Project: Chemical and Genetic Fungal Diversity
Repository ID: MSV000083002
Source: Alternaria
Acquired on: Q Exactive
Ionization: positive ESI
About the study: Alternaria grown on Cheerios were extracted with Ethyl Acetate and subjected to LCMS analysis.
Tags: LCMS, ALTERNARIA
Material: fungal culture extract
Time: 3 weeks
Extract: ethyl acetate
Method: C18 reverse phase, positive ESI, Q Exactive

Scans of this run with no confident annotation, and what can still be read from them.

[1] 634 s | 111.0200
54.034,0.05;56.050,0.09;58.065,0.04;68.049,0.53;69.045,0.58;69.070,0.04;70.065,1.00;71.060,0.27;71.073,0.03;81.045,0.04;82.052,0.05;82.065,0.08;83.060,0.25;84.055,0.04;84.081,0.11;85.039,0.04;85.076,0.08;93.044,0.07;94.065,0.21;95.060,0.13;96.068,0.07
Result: Unassigned.

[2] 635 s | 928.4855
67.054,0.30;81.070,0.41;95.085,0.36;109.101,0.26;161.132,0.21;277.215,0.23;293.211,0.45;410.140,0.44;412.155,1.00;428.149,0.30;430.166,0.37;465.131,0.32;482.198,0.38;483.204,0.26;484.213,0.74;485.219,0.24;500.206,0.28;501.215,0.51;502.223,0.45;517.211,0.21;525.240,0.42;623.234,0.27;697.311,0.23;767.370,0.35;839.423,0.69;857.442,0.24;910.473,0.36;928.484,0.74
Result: Losses from the precursor: H2O to 910.473. Small ions: 161.132 C12H17+, 109.101 C8H13+, 95.085 C7H11+, 81.070 C6H9+, 67.054 C5H7+.

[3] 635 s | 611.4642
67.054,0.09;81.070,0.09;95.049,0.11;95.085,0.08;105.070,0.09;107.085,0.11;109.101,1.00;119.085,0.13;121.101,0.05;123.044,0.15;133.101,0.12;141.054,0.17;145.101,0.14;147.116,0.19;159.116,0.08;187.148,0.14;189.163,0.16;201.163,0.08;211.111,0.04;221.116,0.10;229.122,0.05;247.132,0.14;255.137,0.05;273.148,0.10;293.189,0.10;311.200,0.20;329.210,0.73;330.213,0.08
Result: Ranked ion formulas (unconfirmed): C39H63O5+ (100% of fragment height). Assuming C39H63O5+: assigned ions: 329.210 C21H29O3+, 311.200 C21H27O2+, 293.189 C21H25O+, 273.148 C17H21O3+, 255.137 C17H19O2+, 247.132 C15H19O3+, 229.122 C15H17O2+, 221.116 C13H17O3+, 211.111 C15H15O+, 201.163 C15H21+, 189.163 C14H21+, 187.148 C14H19+, 159.116 C12H15+, 147.116 C11H15+, 145.101 C11H13+, 141.054 C7H9O3+, 133.101 C10H13+, 123.044 C7H7O2+, 121.101 C9H13+, 119.085 C9H11+, 109.101 C8H13+, 107.085 C8H11+, 105.070 C8H9+, 95.085 C7H11+, 95.049 C6H7O+, 81.070 C6H9+, 67.054 C5H7+.

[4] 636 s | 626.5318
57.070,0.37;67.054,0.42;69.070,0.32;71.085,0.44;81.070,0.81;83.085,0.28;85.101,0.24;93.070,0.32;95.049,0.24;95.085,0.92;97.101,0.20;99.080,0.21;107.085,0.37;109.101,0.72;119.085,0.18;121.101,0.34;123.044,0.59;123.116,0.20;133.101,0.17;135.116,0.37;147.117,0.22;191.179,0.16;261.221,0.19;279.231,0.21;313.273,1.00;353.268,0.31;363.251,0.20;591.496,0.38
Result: Likely formula C37H68O6 ([M+NH4]+, ion C37H72NO6+). Class: Glycerolipids.
Peaks:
- 57.070: C4H9+
- 67.054: C5H7+
- 69.070: C5H9+
- 71.085: C5H11+
- 81.070: C6H9+
- 83.085: C6H11+
- 85.101: C6H13+
- 93.070: C7H9+
- 95.049: C6H7O+
- 95.085: C7H11+
- 97.101: C7H13+
- 99.080: C6H11O+
- 107.085: C8H11+
- 109.101: C8H13+
- 119.085: C9H11+
- 121.101: C9H13+
- 123.044: C7H7O2+
- 123.116: C9H15+
- 133.101: C10H13+
- 135.116: C10H15+
- 147.117: C11H15+
- 191.179: C14H23+
- 261.221: C18H29O+
- 279.231: C18H31O2+
- 313.273: C19H37O3+
- 353.268: C21H37O4+
- 591.496: C37H67O5+ (loss of H2O + NH3)

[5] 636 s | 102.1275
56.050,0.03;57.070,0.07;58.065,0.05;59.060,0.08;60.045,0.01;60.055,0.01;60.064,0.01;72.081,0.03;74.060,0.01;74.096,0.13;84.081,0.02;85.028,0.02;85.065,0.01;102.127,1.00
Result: Tentatively Triethylamine, CCN(CC)CC (C6H15N, [M+H]+). Class: Organonitrogen compounds.
Peaks:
- 57.070: C4H9+ (loss of C2H7N)
- 58.065: C3H8N+ (loss of C3H8)
- 72.081: C4H10N+ (loss of C2H6)
- 74.096: C4H12N+ (loss of C2H4)
- 102.127: C6H16N+ precursor
Chance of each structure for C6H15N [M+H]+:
- Triethylamine, CCN(CC)CC: 61%
- N,N-dimethylbutylamine, CCCCN(C)C: 4%
- hexylamine, CCCCCCN: 3%
- none of these: 32%

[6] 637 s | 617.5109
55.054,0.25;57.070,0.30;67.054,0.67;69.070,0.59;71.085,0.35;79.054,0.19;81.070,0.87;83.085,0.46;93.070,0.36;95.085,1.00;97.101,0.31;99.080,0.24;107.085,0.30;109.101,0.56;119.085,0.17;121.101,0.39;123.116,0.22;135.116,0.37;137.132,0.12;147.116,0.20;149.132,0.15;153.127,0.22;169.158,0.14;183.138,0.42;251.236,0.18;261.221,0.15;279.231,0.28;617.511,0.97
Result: Best ion formula, uncertain: C39H69O5+.
Peaks:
- 55.054: C4H7+
- 57.070: C4H9+
- 67.054: C5H7+
- 69.070: C5H9+
- 71.085: C5H11+
- 79.054: C6H7+
- 81.070: C6H9+
- 83.085: C6H11+
- 93.070: C7H9+
- 95.085: C7H11+
- 97.101: C7H13+
- 99.080: C6H11O+
- 107.085: C8H11+
- 109.101: C8H13+
- 119.085: C9H11+
- 121.101: C9H13+
- 123.116: C9H15+
- 135.116: C10H15+
- 137.132: C10H17+
- 147.116: C11H15+
- 149.132: C11H17+
- 153.127: C10H17O+
- 169.158: C11H21O+
- 183.138: C11H19O2+
- 251.236: C17H31O+
- 261.221: C18H29O+
- 279.231: C18H31O2+
- 617.511: C39H69O5+ precursor

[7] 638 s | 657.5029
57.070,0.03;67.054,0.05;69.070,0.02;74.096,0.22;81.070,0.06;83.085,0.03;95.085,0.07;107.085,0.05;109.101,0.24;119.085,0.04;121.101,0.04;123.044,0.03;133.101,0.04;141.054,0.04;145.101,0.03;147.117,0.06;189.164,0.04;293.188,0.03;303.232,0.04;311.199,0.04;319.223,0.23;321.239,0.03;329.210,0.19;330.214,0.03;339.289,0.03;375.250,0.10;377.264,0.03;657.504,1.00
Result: Best ion formula, uncertain: C39H70NaO6+. This scan alone may not settle the call.
Peaks:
- 57.070: C4H9+
- 67.054: C5H7+
- 69.070: C5H9+
- 81.070: C6H9+
- 83.085: C6H11+
- 95.085: C7H11+
- 107.085: C8H11+
- 109.101: C8H13+
- 119.085: C9H11+
- 121.101: C9H13+
- 123.044: C7H7O2+
- 133.101: C10H13+
- 141.054: C7H9O3+
- 145.101: C11H13+
- 147.117: C11H15+
- 189.164: C14H21+
- 293.188: C21H25O+
- 303.232: C20H31O2+
- 311.199: C21H27O2+
- 319.223: C18H32NaO3+
- 321.239: C18H34NaO3+
- 329.210: C21H29O3+
- 339.289: C21H39O3+
- 375.250: C21H36NaO4+
- 377.264: C21H38NaO4+
- 657.504: C39H70NaO6+ precursor

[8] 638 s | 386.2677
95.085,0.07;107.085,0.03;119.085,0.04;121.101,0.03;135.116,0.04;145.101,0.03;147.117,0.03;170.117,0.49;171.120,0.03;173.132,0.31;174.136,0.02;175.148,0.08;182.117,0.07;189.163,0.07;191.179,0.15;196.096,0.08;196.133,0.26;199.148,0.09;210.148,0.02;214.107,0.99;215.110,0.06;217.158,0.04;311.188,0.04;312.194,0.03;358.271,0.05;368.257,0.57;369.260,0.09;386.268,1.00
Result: Likely formula C24H35NO3 ([M+H]+, ion C24H36NO3+).
Peaks:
- 95.085: C7H11+
- 119.085: C9H11+
- 170.117: C9H16NO2+
- 173.132: C13H17+
- 175.148: C13H19+
- 182.117: C10H16NO2+
- 189.163: C14H21+ (loss of C10H15NO3)
- 191.179: C14H23+ (loss of C10H13NO3)
- 196.096: C10H14NO3+ (loss of C14H22)
- 196.133: C11H18NO2+ (loss of C13H18O)
- 199.148: C15H19+ (loss of C9H17NO3)
- 368.257: C24H34NO2+ (loss of H2O)
- 386.268: C24H36NO3+ precursor

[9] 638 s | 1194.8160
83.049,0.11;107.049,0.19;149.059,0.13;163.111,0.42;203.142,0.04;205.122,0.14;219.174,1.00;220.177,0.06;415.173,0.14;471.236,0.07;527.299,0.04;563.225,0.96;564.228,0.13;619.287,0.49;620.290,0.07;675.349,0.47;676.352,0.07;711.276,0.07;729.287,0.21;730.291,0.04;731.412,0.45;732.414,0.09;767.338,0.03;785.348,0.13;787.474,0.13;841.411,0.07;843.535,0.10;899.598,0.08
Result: Likely Antioxidant 1010, CC(C)(C)c1cc(CCC(=O)OCC(COC(=O)CCc2cc(C(C)(C)C)c(O)c(C(C)(C)C)c2)(COC(=O)CCc2cc(C(C)(C)C)c(O)c(C(C)(C)C)c2)COC(=O)CCc2cc(C(C)(C)C)c(O)c(C(C)(C)C)c2)cc(C(C)(C)C)c1O (C73H108O12, [M+NH4]+).
Peaks:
- 83.049: C5H7O+
- 107.049: C7H7O+ hydroxybenzyl
- 149.059: C9H9O2+
- 163.111: C11H15O+
- 205.122: C13H17O2+
- 219.174: C15H23O+ (piece *Cc1cc(C(C)(C)C)c(O)c(C(C)(C)C)c1)
- 415.173: C23H27O7+
- 471.236: C27H35O7+
- 675.349: C40H51O9+
- 729.287: C41H45O12+
- 731.412: C44H59O9+
- 785.348: C45H53O12+
- 787.474: C48H67O9+
- 841.411: C49H61O12+
- 899.598: C56H83O9+
Chance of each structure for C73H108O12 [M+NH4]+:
- Antioxidant 1010, CC(C)(C)c1cc(CCC(=O)OCC(COC(=O)CCc2cc(C(C)(C)C)c(O)c(C(C)(C)C)c2)(COC(=O)CCc2cc(C(C)(C)C)c(O)c(C(C)(C)C)c2)COC(=O)CCc2cc(C(C)(C)C)c(O)c(C(C)(C)C)c2)cc(C(C)(C)C)c1O: 84%
- none of these: 16%

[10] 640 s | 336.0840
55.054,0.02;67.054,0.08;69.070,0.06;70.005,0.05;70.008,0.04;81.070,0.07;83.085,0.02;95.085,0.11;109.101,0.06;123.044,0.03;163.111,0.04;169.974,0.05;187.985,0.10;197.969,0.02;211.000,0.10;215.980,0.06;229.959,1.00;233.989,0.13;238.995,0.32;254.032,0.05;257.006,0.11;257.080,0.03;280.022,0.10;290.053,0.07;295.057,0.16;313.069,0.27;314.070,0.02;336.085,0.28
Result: Losses from the precursor: C4H8 to 280.022. Small ions: 109.101 C8H13+, 95.085 C7H11+, 81.070 C6H9+, 69.070 C5H9+, 67.054 C5H7+.

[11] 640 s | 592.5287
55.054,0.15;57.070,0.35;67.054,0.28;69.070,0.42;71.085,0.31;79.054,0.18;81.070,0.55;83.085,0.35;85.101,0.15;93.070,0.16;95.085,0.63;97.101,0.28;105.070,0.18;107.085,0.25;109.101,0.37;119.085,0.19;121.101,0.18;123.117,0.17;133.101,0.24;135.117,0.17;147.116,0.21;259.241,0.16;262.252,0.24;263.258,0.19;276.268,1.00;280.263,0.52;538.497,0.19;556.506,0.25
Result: Best ion formula, uncertain: C37H70NO4+.
Peaks:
- 55.054: C4H7+
- 57.070: C4H9+
- 67.054: C5H7+
- 69.070: C5H9+
- 71.085: C5H11+
- 79.054: C6H7+
- 81.070: C6H9+
- 83.085: C6H11+
- 85.101: C6H13+
- 93.070: C7H9+
- 95.085: C7H11+
- 97.101: C7H13+
- 105.070: C8H9+
- 107.085: C8H11+
- 109.101: C8H13+
- 119.085: C9H11+
- 121.101: C9H13+
- 123.117: C9H15+
- 133.101: C10H13+
- 135.117: C10H15+
- 147.116: C11H15+
- 259.241: C19H31+
- 262.252: C18H32N+
- 276.268: C19H34N+
- 280.263: C18H34NO+
- 538.497: C37H64NO+ (loss of 3 H2O)
- 556.506: C37H66NO2+ (loss of 2 H2O)

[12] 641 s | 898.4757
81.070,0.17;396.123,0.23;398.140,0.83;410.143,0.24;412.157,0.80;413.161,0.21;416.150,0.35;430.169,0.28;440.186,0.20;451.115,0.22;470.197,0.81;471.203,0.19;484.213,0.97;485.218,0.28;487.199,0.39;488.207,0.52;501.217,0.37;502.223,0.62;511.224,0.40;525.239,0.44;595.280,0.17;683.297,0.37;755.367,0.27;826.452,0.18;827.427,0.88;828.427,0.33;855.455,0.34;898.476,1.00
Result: Small ions: 81.070 C6H9+.

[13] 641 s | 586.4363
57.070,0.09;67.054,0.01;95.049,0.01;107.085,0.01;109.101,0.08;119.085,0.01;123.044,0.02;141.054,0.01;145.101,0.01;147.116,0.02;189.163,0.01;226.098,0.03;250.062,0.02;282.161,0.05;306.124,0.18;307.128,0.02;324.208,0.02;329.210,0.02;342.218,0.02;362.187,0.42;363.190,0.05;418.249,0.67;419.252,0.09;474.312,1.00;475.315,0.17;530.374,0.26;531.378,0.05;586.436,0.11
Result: Likely formula C36H60NO3P ([M+H]+, ion C36H61NO3P+). Class: Benzene and substituted derivatives.
Peaks:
- 57.070: C4H9+
- 109.101: C8H13+
- 306.124: C16H21NO3P+
- 362.187: C20H29NO3P+
- 418.249: C24H37NO3P+ (loss of C12H24)
- 474.312: C28H45NO3P+ (loss of C8H16)
- 530.374: C32H53NO3P+ (loss of C4H8)
- 586.436: C36H61NO3P+ precursor
Chance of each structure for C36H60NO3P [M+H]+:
- CCCCN(CCCC)P(=O)(Oc1ccc(C(C)(C)C)cc1C(C)(C)C)Oc1ccc(C(C)(C)C)cc1C(C)(C)C (in silico): 11%
- CC(C)(C)c1cc(C(C)(C)C)c(OP(N)(=O)Oc2c(C(C)(C)C)cc(C(C)(C)C)cc2C(C)(C)C)c(C(C)(C)C)c1 (in silico): 3%
- none of these: 86%

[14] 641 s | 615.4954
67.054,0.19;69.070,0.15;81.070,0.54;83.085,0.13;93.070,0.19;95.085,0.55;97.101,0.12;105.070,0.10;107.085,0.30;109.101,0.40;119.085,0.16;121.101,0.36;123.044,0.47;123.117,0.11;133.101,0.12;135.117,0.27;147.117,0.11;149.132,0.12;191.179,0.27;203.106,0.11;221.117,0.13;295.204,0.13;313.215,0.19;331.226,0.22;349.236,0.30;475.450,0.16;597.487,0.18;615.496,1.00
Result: Likely formula C39H66O5 ([M+H]+, ion C39H67O5+). This scan alone may not settle the call.
Peaks:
- 67.054: C5H7+
- 69.070: C5H9+
- 81.070: C6H9+
- 83.085: C6H11+
- 93.070: C7H9+
- 95.085: C7H11+
- 97.101: C7H13+
- 105.070: C8H9+
- 107.085: C8H11+
- 109.101: C8H13+
- 119.085: C9H11+
- 121.101: C9H13+
- 123.044: C7H7O2+
- 123.117: C9H15+
- 133.101: C10H13+
- 135.117: C10H15+
- 147.117: C11H15+
- 149.132: C11H17+
- 191.179: C14H23+
- 203.106: C13H15O2+
- 221.117: C13H17O3+
- 295.204: C21H27O+
- 313.215: C21H29O2+
- 331.226: C21H31O3+
- 349.236: C21H33O4+
- 475.450: C32H59O2+ (loss of C7H8O3)
- 597.487: C39H65O4+ (loss of H2O)
- 615.496: C39H67O5+ precursor

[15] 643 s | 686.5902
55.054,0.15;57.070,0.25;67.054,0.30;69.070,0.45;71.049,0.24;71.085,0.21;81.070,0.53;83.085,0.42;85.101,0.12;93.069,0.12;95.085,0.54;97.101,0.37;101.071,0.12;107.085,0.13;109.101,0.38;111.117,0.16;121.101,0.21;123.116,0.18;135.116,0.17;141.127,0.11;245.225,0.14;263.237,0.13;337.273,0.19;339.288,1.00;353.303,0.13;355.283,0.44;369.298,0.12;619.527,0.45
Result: Best ion formula, uncertain: C40H80NO7+.
Peaks:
- 55.054: C4H7+
- 57.070: C4H9+
- 67.054: C5H7+
- 69.070: C5H9+
- 71.049: C4H7O+
- 71.085: C5H11+
- 81.070: C6H9+
- 83.085: C6H11+
- 85.101: C6H13+
- 93.069: C7H9+
- 95.085: C7H11+
- 97.101: C7H13+
- 107.085: C8H11+
- 109.101: C8H13+
- 111.117: C8H15+
- 121.101: C9H13+
- 123.116: C9H15+
- 135.116: C10H15+
- 141.127: C9H17O+
- 245.225: C18H29+
- 337.273: C21H37O3+
- 339.288: C21H39O3+
- 353.303: C22H41O3+
- 355.283: C21H39O4+
- 369.298: C22H41O4+
- 619.527: C39H71O5+ (loss of CH9NO2)

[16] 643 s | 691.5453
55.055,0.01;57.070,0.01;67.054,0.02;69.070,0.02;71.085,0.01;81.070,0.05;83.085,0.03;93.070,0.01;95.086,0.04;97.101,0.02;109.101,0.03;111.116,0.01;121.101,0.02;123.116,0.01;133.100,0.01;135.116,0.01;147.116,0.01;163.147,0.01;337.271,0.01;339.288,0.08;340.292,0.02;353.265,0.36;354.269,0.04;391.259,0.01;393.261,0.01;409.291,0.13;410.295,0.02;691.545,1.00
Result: Likely formula C40H76O7 ([M+Na]+, ion C40H76NaO7+). Another ion of the same compound would help confirm this.
Peaks:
- 67.054: C5H7+
- 69.070: C5H9+
- 81.070: C6H9+
- 83.085: C6H11+
- 95.086: C7H11+
- 97.101: C7H13+
- 109.101: C8H13+
- 121.101: C9H13+
- 339.288: C21H39O3+
- 353.265: C19H38NaO4+
- 409.291: C22H42NaO5+
- 691.545: C40H76NaO7+ precursor

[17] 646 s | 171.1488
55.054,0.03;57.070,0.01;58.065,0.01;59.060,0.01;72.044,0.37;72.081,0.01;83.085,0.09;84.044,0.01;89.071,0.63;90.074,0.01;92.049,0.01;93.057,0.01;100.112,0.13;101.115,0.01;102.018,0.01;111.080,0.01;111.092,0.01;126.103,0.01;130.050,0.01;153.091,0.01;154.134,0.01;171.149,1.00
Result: Likely formula C9H18N2O ([M+H]+, ion C9H19N2O+).
Peaks:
- 55.054: C4H7+ (loss of C5H12N2O)
- 72.044: C3H6NO+ (loss of C6H13N)
- 83.085: C6H11+ (loss of C3H8N2O)
- 89.071: C3H9N2O+ (loss of C6H10)
- 100.112: C6H14N+ (loss of C3H5NO)
- 171.149: C9H19N2O+ precursor
Chance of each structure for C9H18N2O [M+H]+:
- 3-Cyclohexyl-1,1-dimethylurea, CN(C)C(=O)NC1CCCCC1: 28%
- none of these: 72%

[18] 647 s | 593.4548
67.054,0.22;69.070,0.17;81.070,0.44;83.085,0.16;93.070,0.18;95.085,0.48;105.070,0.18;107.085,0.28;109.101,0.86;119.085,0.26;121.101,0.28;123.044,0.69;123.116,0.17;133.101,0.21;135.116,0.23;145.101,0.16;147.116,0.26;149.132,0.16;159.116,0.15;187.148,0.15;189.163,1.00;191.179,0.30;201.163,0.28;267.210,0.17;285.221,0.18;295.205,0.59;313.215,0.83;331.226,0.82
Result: Best ion formula, uncertain: C39H61O4+.
Peaks:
- 67.054: C5H7+
- 69.070: C5H9+
- 81.070: C6H9+
- 83.085: C6H11+
- 93.070: C7H9+
- 95.085: C7H11+
- 105.070: C8H9+
- 107.085: C8H11+
- 109.101: C8H13+
- 119.085: C9H11+
- 121.101: C9H13+
- 123.044: C7H7O2+
- 123.116: C9H15+
- 133.101: C10H13+
- 135.116: C10H15+
- 145.101: C11H13+
- 147.116: C11H15+
- 149.132: C11H17+
- 159.116: C12H15+
- 187.148: C14H19+
- 189.163: C14H21+
- 191.179: C14H23+
- 201.163: C15H21+
- 267.210: C20H27+
- 285.221: C20H29O+
- 295.205: C21H27O+
- 313.215: C21H29O2+
- 331.226: C21H31O3+

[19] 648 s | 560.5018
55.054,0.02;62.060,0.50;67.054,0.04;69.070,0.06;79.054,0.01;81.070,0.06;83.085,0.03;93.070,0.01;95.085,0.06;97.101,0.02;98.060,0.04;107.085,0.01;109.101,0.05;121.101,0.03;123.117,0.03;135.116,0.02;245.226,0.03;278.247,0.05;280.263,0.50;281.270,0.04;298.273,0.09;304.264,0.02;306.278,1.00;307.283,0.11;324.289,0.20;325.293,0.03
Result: Best ion formula, uncertain: C36H66NO3+.
Peaks:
- 62.060: C2H8NO+
- 69.070: C5H9+
- 81.070: C6H9+
- 95.085: C7H11+
- 109.101: C8H13+
- 278.247: C18H32NO+
- 280.263: C18H34NO+
- 298.273: C18H36NO2+
- 306.278: C20H36NO+
- 324.289: C20H38NO2+
